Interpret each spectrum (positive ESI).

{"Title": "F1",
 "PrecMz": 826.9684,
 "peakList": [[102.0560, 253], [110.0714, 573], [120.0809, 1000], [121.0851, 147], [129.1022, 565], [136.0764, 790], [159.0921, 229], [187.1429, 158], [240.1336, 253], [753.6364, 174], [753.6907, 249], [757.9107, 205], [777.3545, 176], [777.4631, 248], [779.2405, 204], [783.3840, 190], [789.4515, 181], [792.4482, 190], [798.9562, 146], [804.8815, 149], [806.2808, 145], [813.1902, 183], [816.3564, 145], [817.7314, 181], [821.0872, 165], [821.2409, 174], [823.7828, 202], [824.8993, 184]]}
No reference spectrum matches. Formula: undetermined. Small ions: 159.0921 C10H11N2+, 136.0764 C8H10NO+, 120.0809 C8H10N+, 110.0714 C5H8N3+. The spectrum may be mixed. Elutes at 16.0 min. Energy setting: 15.

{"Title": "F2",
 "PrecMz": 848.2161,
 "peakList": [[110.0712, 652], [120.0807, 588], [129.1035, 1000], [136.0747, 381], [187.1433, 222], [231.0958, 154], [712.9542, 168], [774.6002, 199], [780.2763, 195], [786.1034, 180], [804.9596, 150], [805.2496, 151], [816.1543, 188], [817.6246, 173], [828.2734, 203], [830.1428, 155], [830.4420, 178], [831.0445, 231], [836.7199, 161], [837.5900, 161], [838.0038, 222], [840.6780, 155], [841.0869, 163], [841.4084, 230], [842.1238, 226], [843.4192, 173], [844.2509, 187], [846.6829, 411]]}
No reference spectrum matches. Formula: undetermined. Small ions: 120.0807 C8H10N+, 110.0712 C5H8N3+. The spectrum may be mixed. Elutes at 16.0 min. Energy setting: 15.

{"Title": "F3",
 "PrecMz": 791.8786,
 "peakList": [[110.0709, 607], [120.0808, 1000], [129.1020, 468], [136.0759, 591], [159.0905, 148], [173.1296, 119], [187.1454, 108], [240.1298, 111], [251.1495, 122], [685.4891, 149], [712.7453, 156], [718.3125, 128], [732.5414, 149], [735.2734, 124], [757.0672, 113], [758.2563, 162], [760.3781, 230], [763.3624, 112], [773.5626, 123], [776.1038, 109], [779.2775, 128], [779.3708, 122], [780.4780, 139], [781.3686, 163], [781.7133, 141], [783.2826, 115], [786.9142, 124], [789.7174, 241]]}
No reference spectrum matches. Formula: undetermined. Small ions: 136.0759 C8H10NO+, 120.0808 C8H10N+, 110.0709 C5H8N3+. The spectrum may be mixed. Elutes at 16.0 min. Energy setting: 15.

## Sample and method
MS platform: Waters SYNAPT G2-S
